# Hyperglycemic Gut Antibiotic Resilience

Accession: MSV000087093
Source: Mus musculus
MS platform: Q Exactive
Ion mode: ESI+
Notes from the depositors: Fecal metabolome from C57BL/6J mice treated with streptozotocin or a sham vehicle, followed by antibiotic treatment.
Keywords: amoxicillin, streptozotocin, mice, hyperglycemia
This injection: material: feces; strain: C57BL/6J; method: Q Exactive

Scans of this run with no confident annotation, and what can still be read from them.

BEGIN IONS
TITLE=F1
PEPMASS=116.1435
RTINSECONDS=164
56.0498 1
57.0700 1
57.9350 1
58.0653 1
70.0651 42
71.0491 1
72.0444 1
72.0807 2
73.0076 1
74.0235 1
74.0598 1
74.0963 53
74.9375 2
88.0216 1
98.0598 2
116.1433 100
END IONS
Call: Likely formula C7H17N ([M+H]+, ion C7H18N+). Class: Organonitrogen compounds. Confidence 0.87.
Fragment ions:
  m/z 72.0807 C4H10N+ (loss of C3H8)
  m/z 74.0963 C4H12N+ (loss of C3H6)
  m/z 116.1433 C7H18N+ (precursor)

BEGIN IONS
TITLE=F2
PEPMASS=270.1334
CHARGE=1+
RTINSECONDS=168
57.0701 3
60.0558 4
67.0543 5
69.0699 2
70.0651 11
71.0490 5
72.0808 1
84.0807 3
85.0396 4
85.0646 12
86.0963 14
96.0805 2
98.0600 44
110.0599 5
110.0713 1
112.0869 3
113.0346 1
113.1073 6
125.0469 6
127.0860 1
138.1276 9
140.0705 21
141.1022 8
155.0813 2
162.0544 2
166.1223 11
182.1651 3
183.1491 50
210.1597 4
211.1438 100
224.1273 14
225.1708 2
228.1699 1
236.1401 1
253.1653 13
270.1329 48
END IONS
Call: Ion formula C13H20NO5+; adduct and structure open. A better scan would help confirm this.

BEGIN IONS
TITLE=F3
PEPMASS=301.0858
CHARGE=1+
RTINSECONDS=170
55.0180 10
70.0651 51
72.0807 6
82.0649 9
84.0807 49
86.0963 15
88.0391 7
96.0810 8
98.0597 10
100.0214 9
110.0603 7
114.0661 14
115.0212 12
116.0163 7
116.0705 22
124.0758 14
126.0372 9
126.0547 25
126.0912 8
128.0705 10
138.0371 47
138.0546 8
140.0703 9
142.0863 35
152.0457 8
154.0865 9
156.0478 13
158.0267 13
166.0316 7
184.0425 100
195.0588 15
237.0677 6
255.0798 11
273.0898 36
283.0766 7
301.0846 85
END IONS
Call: Tentative formulas, best first: C12H17N2O5S+, score 0.63. Top candidate: [M+H]+ of C12H16N2O5S. Under C12H17N2O5S+: fragments: 273.0898 C11H17N2O4S+, 255.0798 C11H15N2O3S+, 195.0588 C9H11N2OS+, 184.0425 C8H10NO2S+, 166.0316 C8H8NOS+, 158.0267 C6H8NO2S+, 156.0478 C7H10NOS+, 154.0865 C8H12NO2+, 142.0863 C7H12NO2+, 140.0703 C7H10NO2+, 138.0546 C7H8NO2+, 138.0371 C7H8NS+, 128.0705 C6H10NO2+, 126.0912 C7H12NO+, 126.0547 C6H8NO2+, 126.0372 C6H8NS+, 124.0758 C7H10NO+, 116.0705 C5H10NO2+, 116.0163 C4H6NOS+, 115.0212 C5H7OS+, 110.0603 C6H8NO+, 100.0214 C4H6NS+, 98.0597 C5H8NO+, 96.0810 C6H10N+, 88.0391 C3H6NO2+, 86.0963 C5H12N+, 84.0807 C5H10N+, 82.0649 C5H8N+, 72.0807 C4H10N+, 70.0651 C4H8N+, 55.0180 C3H3O+. Mass differences fit CO to 273.0898, CH2O2 to 255.0798.

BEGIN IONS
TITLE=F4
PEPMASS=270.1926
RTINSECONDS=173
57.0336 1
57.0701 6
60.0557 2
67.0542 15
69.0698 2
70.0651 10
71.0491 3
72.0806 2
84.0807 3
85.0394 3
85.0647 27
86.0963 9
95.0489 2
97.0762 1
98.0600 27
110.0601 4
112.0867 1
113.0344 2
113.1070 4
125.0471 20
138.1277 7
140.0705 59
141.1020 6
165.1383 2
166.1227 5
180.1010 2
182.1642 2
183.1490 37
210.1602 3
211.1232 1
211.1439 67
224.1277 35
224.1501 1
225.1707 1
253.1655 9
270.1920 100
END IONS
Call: [M+H]+ of C12H23N5O2; a weak lead is cyclo(L-Leu-Arg), CC(C)CC1NC(=O)C(CCCNC(=N)N)NC1=O or something close to it. Class: Carboxylic acids and derivatives. Confidence 0.52.
Fragment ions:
  m/z 57.0701 C4H9+
  m/z 67.0542 C5H7+
  m/z 70.0651 C4H8N+
  m/z 71.0491 C4H7O+
  m/z 84.0807 C5H10N+
  m/z 85.0394 C3H5N2O+
  m/z 85.0647 C5H9O+
  m/z 86.0963 C5H12N+
  m/z 98.0600 C5H8NO+
  m/z 110.0601 C6H8NO+
  m/z 113.1070 C6H13N2+
  m/z 125.0471 C6H7NO2+•
  m/z 138.1277 C9H16N+
  m/z 140.0705 C7H10NO2+
  m/z 141.1020 C7H13N2O+
  m/z 166.1227 C10H16NO+
  m/z 183.1490 C10H19N2O+ (loss of C2H5N3O)
  m/z 210.1602 C11H20N3O+ (loss of CH4N2O)
  m/z 211.1439 C11H19N2O2+ (loss of CH5N3)
  m/z 253.1655 C12H21N4O2+ (loss of NH3)
  m/z 270.1920 C12H24N5O2+ (precursor)
Possible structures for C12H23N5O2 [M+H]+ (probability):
  0.41 cyclo(L-Leu-Arg), CC(C)CC1NC(=O)C(CCCNC(=N)N)NC1=O
  0.05 CCC(C)C1NC(=O)C(CCCNC(=N)N)NC1=O (in silico)
  0.54 not listed

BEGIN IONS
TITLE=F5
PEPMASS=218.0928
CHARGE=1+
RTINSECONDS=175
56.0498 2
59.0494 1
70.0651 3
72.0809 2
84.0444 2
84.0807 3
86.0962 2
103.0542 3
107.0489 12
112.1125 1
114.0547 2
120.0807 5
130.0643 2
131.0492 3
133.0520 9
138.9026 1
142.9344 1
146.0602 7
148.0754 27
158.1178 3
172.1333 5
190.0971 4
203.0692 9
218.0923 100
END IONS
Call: [M+H]+ of C11H11N3O2; best candidate, uncertain: CN1C(=N)NC(=O)C1=Cc1ccc(O)cc1. Class: Carboxylic acids and derivatives. Confidence 0.64.
Fragment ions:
  m/z 56.0498 C3H6N+
  m/z 59.0494 C3H7O+
  m/z 70.0651 C4H8N+
  m/z 84.0444 C4H6NO+
  m/z 103.0542 C8H7+
  m/z 107.0489 C7H7O+
  m/z 114.0547 C5H8NO2+
  m/z 120.0807 C8H10N+ (loss of C3H2N2O2)
  m/z 130.0643 C9H8N+ (loss of C2H4N2O2)
  m/z 131.0492 C9H7O+ (loss of C2H5N3O)
  m/z 133.0520 C8H7NO+•
  m/z 146.0602 C9H8NO+ (loss of C2H4N2O)
  m/z 148.0754 C9H10NO+ (loss of C2H2N2O)
  m/z 190.0971 C10H12N3O+ (loss of CO)
  m/z 203.0692 C10H9N3O2+•
  m/z 218.0923 C11H12N3O2+ (precursor)
Possible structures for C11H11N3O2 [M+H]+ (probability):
  0.64 CN1C(=N)NC(=O)C1=Cc1ccc(O)cc1
  0.36 not listed

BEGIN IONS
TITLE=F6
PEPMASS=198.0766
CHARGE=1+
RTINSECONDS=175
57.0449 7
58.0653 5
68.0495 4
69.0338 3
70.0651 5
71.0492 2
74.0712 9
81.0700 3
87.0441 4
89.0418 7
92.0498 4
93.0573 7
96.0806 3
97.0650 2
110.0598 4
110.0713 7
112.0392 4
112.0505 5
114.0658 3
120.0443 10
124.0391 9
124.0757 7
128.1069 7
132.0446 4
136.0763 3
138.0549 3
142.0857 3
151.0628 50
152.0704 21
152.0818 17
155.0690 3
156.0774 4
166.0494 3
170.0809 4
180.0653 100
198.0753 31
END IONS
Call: Likely formula C9H11NO4 ([M+H]+, ion C9H12NO4+). Confidence 0.78.
Fragment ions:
  m/z 58.0653 C3H8N+
  m/z 70.0651 C4H8N+
  m/z 92.0498 C6H6N+
  m/z 112.0392 C5H6NO2+ (loss of C4H6O2)
  m/z 120.0443 C7H6NO+ (loss of C2H6O3)
  m/z 124.0391 C6H6NO2+ (loss of C3H6O2)
  m/z 124.0757 C7H10NO+ (loss of C2H2O3)
  m/z 151.0628 C8H9NO2+•
  m/z 152.0704 C8H10NO2+ (loss of CH2O2)
  m/z 180.0653 C9H10NO3+ (loss of H2O)
  m/z 198.0753 C9H12NO4+ (precursor)

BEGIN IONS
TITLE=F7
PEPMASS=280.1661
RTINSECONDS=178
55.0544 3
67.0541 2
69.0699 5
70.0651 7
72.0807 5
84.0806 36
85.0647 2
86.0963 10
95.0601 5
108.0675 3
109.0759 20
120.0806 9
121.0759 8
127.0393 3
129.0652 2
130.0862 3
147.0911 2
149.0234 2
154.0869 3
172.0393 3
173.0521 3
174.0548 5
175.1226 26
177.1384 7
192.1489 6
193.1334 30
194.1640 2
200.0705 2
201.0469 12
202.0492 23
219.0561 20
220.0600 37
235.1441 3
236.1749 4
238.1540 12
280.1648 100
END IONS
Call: Mass differences fit CO2 to 236.1749. Small ions: 147.0911 C9H11N2+, 130.0862 C6H12NO2+, 129.0652 C5H9N2O2+, 127.0393 C6H7O3+, 121.0759 C7H9N2+, 120.0806 C8H10N+, 109.0759 C6H9N2+, 95.0601 C5H7N2+, 86.0963 C5H12N+, 85.0647 C5H9O+, 84.0806 C5H10N+, 72.0807 C4H10N+, 70.0651 C4H8N+, 69.0699 C5H9+, 67.0541 C5H7+, 55.0544 C4H7+.

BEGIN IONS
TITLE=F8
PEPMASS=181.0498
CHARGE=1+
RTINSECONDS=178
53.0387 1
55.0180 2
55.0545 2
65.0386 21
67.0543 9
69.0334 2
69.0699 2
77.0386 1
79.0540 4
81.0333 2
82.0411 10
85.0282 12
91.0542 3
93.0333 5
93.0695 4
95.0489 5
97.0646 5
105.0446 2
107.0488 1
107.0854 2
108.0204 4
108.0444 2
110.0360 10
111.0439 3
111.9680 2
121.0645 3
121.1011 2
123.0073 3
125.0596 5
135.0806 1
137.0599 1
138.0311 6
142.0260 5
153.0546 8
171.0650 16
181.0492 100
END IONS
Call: Likely Syringic acid, COc1cc(C(=O)O)cc(OC)c1O (C9H10O5, [M+H-H2O]+). Confidence 0.72.
Fragment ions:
  m/z 53.0387 C4H5+
  m/z 55.0180 C3H3O+
  m/z 65.0386 C5H5+
  m/z 67.0543 C5H7+
  m/z 69.0334 C4H5O+
  m/z 77.0386 C6H5+ phenyl
  m/z 79.0540 C6H7+
  m/z 81.0333 C5H5O+
  m/z 85.0282 C4H5O2+ (loss of C5H4O2)
  m/z 91.0542 C7H7+ (loss of C2H2O4)
  m/z 93.0333 C6H5O+ (loss of C3H4O3)
  m/z 93.0695 C7H9+ (loss of C2O4)
  m/z 95.0489 C6H7O+ (loss of C3H2O3)
  m/z 97.0646 C6H9O+ (loss of C3O3)
  m/z 107.0488 C7H7O+ (loss of C2H2O3)
  m/z 108.0204 C6H4O2+•
  m/z 110.0360 C6H6O2+•
  m/z 111.0439 C6H7O2+ (loss of C3H2O2)
  m/z 125.0596 C7H9O2+ (loss of C2O2)
  m/z 137.0599 C8H9O2+ (loss of CO2)
  m/z 138.0311 C7H6O3+•
  m/z 142.0260 C6H6O4+•
  m/z 153.0546 C8H9O3+ (loss of CO)
  m/z 181.0492 C9H9O4+ (precursor)
Possible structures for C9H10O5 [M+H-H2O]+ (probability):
  0.72 Syringic acid, COc1cc(C(=O)O)cc(OC)c1O
  0.05 3-Hydroxy-4,5-dimethoxybenzoic acid, COc1cc(C(=O)O)cc(O)c1OC
  0.23 not listed

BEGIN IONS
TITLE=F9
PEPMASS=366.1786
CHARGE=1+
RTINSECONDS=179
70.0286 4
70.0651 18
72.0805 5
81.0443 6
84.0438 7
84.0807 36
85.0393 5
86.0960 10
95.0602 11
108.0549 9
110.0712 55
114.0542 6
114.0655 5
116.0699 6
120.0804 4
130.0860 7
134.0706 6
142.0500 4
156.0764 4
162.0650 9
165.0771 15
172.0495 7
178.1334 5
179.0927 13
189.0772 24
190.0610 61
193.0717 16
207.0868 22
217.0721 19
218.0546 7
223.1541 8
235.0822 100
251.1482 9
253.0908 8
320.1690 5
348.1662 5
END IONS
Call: Tentative formulas, best first: C16H24N5O5+, score 0.09. Small ions: 134.0706 C7H8N3+, 130.0860 C6H12NO2+, 116.0699 C5H10NO2+, 114.0542 C5H8NO2+, 110.0712 C5H8N3+, 108.0549 C5H6N3+, 95.0602 C5H7N2+, 86.0960 C5H12N+, 84.0807 C5H10N+, 84.0438 C4H6NO+, 81.0443 C4H5N2+, 72.0805 C4H10N+, 70.0651 C4H8N+.

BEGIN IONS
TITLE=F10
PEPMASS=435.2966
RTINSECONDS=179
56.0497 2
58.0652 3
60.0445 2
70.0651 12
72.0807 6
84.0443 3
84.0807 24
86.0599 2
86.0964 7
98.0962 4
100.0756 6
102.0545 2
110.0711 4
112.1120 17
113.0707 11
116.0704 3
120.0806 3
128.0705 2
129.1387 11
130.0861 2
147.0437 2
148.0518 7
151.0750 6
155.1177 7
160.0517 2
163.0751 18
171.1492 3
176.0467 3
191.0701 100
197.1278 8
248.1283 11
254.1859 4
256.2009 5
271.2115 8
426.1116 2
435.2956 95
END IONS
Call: Tentative formulas, best first: C23H39N4O4+, score 0.53. Top candidate: [M+H]+ of C23H38N4O4. Under C23H39N4O4+: fragments: 271.2115 C13H27N4O2+, 256.2009 C13H26N3O2+, 248.1283 C14H18NO3+, 197.1278 C10H17N2O2+, 191.0701 C11H11O3+, 163.0751 C10H11O2+, 155.1177 C8H15N2O+, 151.0750 C9H11O2+, 129.1387 C7H17N2+, 113.0707 C5H9N2O+, 112.1120 C7H14N+, 110.0711 C5H8N3+, 100.0756 C5H10NO+, 98.0962 C6H12N+, 86.0964 C5H12N+, 84.0807 C5H10N+, 72.0807 C4H10N+, 70.0651 C4H8N+.

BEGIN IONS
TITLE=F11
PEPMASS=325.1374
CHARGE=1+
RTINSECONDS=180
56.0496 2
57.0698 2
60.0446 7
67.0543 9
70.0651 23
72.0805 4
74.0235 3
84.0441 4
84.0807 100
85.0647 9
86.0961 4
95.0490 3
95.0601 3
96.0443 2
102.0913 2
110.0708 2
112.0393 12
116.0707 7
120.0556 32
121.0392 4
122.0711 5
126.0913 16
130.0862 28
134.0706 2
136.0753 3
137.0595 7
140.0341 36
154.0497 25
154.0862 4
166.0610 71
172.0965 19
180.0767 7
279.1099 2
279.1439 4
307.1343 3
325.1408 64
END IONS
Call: Small ions: 172.0965 C8H14NO3+, 154.0497 C7H8NO3+, 140.0341 C6H6NO3+, 130.0862 C6H12NO2+, 126.0913 C7H12NO+, 122.0711 C6H8N3+, 120.0556 C6H6N3+, 116.0707 C5H10NO2+, 112.0393 C5H6NO2+, 85.0647 C5H9O+, 84.0807 C5H10N+, 70.0651 C4H8N+, 67.0543 C5H7+, 60.0446 C2H6NO+.

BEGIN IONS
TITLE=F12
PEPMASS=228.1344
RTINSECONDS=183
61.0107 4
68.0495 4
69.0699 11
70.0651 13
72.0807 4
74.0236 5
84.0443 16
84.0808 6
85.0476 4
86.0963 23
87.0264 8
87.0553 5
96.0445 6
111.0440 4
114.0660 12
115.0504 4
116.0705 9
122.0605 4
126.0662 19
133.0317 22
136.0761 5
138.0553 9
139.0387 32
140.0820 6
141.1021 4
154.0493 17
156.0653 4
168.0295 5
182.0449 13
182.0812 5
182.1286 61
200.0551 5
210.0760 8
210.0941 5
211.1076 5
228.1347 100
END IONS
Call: Likely formula C10H17N3O3 ([M+H]+, ion C10H18N3O3+). Confidence 0.77.
Fragment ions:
  m/z 68.0495 C4H6N+
  m/z 69.0699 C5H9+
  m/z 70.0651 C4H8N+
  m/z 72.0807 C4H10N+
  m/z 74.0236 C2H4NO2+
  m/z 84.0443 C4H6NO+
  m/z 84.0808 C5H10N+
  m/z 86.0963 C5H12N+
  m/z 87.0553 C3H7N2O+
  m/z 96.0445 C5H6NO+
  m/z 111.0440 C6H7O2+
  m/z 114.0660 C4H8N3O+
  m/z 115.0504 C4H7N2O2+
  m/z 116.0705 C5H10NO2+
  m/z 122.0605 C7H8NO+
  m/z 126.0662 C5H8N3O+
  m/z 136.0761 C8H10NO+ (loss of C2H8N2O2)
  m/z 138.0553 C7H8NO2+ (loss of C3H10N2O)
  m/z 139.0387 C7H7O3+ (loss of C3H11N3)
  m/z 140.0820 C6H10N3O+ (loss of C4H8O2)
  m/z 141.1021 C7H13N2O+ (loss of C3H5NO2)
  m/z 154.0493 C7H8NO3+ (loss of C3H10N2)
  m/z 156.0653 C7H10NO3+ (loss of C3H8N2)
  m/z 182.0812 C9H12NO3+ (loss of CH6N2)
  m/z 182.1286 C9H16N3O+ (loss of CH2O2)
  m/z 211.1076 C10H15N2O3+ (loss of NH3)
  m/z 228.1347 C10H18N3O3+ (precursor)

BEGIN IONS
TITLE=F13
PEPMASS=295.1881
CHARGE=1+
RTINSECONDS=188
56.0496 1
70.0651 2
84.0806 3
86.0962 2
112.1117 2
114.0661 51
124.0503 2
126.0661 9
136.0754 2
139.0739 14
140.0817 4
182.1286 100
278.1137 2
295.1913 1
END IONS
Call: Tentative formulas, best first: C13H23N6O2+, score 0.19. Small ions: 126.0661 C5H8N3O+, 114.0661 C4H8N3O+.

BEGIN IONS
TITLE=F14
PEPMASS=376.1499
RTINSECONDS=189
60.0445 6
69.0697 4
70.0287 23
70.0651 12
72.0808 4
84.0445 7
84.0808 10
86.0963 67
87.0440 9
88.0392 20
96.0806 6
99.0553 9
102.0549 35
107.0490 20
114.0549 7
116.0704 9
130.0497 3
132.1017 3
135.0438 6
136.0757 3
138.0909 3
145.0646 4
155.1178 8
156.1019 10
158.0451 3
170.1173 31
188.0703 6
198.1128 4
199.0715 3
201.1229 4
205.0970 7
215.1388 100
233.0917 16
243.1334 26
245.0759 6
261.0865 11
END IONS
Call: Tentative formulas, best first: C18H22N3O6+, score 0.72. Top candidate: [M+H]+ of C18H21N3O6. Under C18H22N3O6+: main product ions: 261.0865 C13H13N2O4+, 245.0759 C9H13N2O6+, 233.0917 C12H13N2O3+, 205.0970 C11H13N2O2+, 188.0703 C11H10NO2+, 170.1173 C9H16NO2+, 156.1019 C8H14NO2+, 155.1178 C8H15N2O+, 135.0438 C8H7O2+, 116.0704 C5H10NO2+, 114.0549 C5H8NO2+, 107.0490 C7H7O+, 102.0549 C4H8NO2+, 99.0553 C4H7N2O+, 96.0806 C6H10N+, 88.0392 C3H6NO2+, 87.0440 C4H7O2+, 86.0963 C5H12N+, 84.0808 C5H10N+, 84.0445 C4H6NO+, 70.0651 C4H8N+, 70.0287 C3H4NO+, 69.0697 C5H9+, 60.0445 C2H6NO+.

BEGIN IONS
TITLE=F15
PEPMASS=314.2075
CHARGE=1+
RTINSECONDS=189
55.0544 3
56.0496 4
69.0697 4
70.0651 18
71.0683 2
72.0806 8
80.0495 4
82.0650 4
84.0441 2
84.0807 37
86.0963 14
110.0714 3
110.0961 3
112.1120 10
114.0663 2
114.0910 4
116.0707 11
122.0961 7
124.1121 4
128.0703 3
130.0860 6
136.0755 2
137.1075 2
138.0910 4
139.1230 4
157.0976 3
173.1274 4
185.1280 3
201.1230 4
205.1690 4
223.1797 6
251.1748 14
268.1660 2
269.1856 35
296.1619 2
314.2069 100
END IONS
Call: Tentative composition C15H28N3O4+. This spectrum alone may not be enough to confirm it. Confidence 0.79.
Fragment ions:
  m/z 55.0544 C4H7+
  m/z 56.0496 C3H6N+
  m/z 69.0697 C5H9+
  m/z 70.0651 C4H8N+
  m/z 72.0806 C4H10N+
  m/z 80.0495 C5H6N+
  m/z 82.0650 C5H8N+
  m/z 84.0441 C4H6NO+
  m/z 84.0807 C5H10N+
  m/z 86.0963 C5H12N+
  m/z 110.0714 C5H8N3+
  m/z 110.0961 C7H12N+
  m/z 112.1120 C7H14N+
  m/z 114.0663 C4H8N3O+
  m/z 114.0910 C6H12NO+
  m/z 116.0707 C5H10NO2+
  m/z 122.0961 C8H12N+
  m/z 124.1121 C8H14N+
  m/z 128.0703 C6H10NO2+
  m/z 130.0860 C6H12NO2+
  m/z 136.0755 C8H10NO+
  m/z 137.1075 C8H13N2+
  m/z 138.0910 C8H12NO+
  m/z 139.1230 C8H15N2+
  m/z 157.0976 C7H13N2O2+
  m/z 173.1274 C8H17N2O2+
  m/z 185.1280 C9H17N2O2+
  m/z 201.1230 C9H17N2O3+
  m/z 205.1690 C13H21N2+
  m/z 223.1797 C13H23N2O+ (loss of C2H5NO3)
  m/z 251.1748 C14H23N2O2+ (loss of CH5NO2)
  m/z 268.1660 C13H22N3O3+ (loss of C2H6O)
  m/z 269.1856 C14H25N2O3+ (loss of CH3NO)
  m/z 314.2069 C15H28N3O4+ (precursor)
Possible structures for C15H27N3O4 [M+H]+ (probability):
  0.32 Val-Val-Pro, CC(C)C(N)C(=O)NC(C(=O)N1CCCC1C(=O)O)C(C)C
  0.68 not listed

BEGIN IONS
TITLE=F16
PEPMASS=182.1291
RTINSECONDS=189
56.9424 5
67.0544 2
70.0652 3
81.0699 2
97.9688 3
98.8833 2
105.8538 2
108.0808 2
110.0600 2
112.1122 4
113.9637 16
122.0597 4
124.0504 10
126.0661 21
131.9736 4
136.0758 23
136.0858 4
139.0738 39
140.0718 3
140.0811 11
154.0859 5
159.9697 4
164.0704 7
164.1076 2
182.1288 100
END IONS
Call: Likely formula C9H15N3O ([M+H]+, ion C9H16N3O+). Confidence 0.86.
Fragment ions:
  m/z 67.0544 C5H7+
  m/z 70.0652 C4H8N+
  m/z 81.0699 C6H9+
  m/z 108.0808 C7H10N+ (loss of C2H6N2O)
  m/z 110.0600 C6H8NO+ (loss of C3H8N2)
  m/z 112.1122 C7H14N+ (loss of C2H2N2O)
  m/z 122.0597 C7H8NO+ (loss of C2H8N2)
  m/z 124.0504 C5H6N3O+ (loss of C4H10)
  m/z 126.0661 C5H8N3O+ (loss of C4H8)
  m/z 136.0758 C8H10NO+ (loss of CH6N2)
  m/z 139.0738 C6H9N3O+•
  m/z 140.0811 C6H10N3O+ (loss of C3H6)
  m/z 182.1288 C9H16N3O+ (precursor)
